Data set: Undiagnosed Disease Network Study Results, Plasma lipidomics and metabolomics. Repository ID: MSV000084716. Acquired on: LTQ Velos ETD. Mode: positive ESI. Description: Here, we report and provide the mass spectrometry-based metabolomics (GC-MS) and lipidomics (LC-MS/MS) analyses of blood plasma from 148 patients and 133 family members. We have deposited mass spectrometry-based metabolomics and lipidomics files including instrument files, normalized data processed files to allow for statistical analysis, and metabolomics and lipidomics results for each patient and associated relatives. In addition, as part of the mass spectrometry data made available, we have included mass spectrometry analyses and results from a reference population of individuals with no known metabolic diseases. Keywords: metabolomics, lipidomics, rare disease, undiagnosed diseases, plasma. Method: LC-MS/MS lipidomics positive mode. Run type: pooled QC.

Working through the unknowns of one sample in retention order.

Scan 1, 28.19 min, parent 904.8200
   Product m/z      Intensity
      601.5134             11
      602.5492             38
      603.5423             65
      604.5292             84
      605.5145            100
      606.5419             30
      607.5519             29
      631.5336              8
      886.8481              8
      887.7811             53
Tentative composition C57H108NO6+. Likely class: Glycerolipids. The selected precursor is its M+2 isotope peak. (p = 0.87)

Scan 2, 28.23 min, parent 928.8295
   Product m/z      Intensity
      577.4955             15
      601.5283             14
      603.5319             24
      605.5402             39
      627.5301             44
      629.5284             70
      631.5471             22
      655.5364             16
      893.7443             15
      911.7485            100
Tentative composition C59H110NO6+. This scan alone may not settle the call. Some main peaks are unassigned, so the spectrum may be mixed.

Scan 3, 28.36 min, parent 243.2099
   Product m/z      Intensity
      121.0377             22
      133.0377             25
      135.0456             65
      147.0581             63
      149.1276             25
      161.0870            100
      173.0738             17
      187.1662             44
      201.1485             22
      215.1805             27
Composition C18H27+; not identified further. This scan alone may not settle the call. Some main peaks are unassigned, so the spectrum may be mixed.

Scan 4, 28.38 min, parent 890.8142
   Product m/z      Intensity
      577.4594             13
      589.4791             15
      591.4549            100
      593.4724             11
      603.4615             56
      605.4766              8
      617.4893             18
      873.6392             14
Tentative composition C56H108NO6+. This scan alone may not settle the call. Some main peaks are unassigned, so the spectrum may be mixed.

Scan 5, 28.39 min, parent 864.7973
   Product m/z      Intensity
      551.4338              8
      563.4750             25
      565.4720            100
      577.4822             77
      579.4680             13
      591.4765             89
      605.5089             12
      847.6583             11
Composition C54H106NO6+; not identified further. This scan alone may not settle the call. Some main peaks are unassigned, so the spectrum may be mixed.

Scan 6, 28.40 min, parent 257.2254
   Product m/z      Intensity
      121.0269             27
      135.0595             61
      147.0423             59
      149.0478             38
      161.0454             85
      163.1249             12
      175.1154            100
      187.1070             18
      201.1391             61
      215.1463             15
Composition C19H29+; not identified further. This scan alone may not settle the call. Some main peaks are unassigned, so the spectrum may be mixed.

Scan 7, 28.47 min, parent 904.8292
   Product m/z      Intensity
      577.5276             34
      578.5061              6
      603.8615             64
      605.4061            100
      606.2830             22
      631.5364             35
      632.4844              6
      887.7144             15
Tentative composition C57H110NO6+. Some main peaks are unassigned, so the spectrum may be mixed.

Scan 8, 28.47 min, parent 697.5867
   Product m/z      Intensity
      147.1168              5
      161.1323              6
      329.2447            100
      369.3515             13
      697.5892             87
C47H78NaO2+; most likely C47H78O2 as [M+Na]+. No structure assigned. Likely class: Steroids and steroid derivatives. (p = 0.95).
Peaks: 147.1168 C11H15+; 161.1323 C12H17+; 329.2447 C20H34NaO2+; 369.3515 C27H45+; 697.5892 C47H78NaO2+ (precursor)

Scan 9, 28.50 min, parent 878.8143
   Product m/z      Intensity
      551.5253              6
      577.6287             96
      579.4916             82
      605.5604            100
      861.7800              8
Composition C55H108NO6+; not identified further.

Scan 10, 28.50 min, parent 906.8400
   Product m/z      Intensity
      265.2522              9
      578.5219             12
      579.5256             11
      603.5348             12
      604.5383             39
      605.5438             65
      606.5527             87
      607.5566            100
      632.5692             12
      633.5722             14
Tentative composition C57H110NO6+. The selected precursor is its M+2 isotope peak.

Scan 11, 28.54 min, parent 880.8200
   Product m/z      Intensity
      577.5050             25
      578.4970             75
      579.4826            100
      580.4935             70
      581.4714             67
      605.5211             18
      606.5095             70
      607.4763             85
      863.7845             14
Tentative composition C55H108NO6+. The selected precursor is its M+2 isotope peak.

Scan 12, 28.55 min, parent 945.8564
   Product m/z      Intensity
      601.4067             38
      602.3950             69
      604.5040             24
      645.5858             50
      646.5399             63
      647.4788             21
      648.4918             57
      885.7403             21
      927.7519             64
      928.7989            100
Tentative composition C59H113N2O6+. This ion alone may not settle the call. Some main peaks are unassigned, so the spectrum may be mixed.

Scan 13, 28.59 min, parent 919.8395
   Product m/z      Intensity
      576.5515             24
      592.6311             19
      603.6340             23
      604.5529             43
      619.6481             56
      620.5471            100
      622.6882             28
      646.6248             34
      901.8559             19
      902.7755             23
Tentative composition C57H111N2O6+. This ion alone may not settle the call. (p = 0.74).
Peaks: 619.6481 C41H83N2O+; 620.5471 C38H72N2O4+•

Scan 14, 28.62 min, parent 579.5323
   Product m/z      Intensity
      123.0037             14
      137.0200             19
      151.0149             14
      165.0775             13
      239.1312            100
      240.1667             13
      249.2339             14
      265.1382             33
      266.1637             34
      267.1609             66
Composition C37H71O4+; not identified further. This scan alone may not settle the call.

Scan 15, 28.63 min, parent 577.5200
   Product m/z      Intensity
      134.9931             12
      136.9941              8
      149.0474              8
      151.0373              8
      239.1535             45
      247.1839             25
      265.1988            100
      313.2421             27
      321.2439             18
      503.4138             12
Composition C37H69O4+; not identified further. This scan alone may not settle the call. Some main peaks are unassigned, so the spectrum may be mixed.
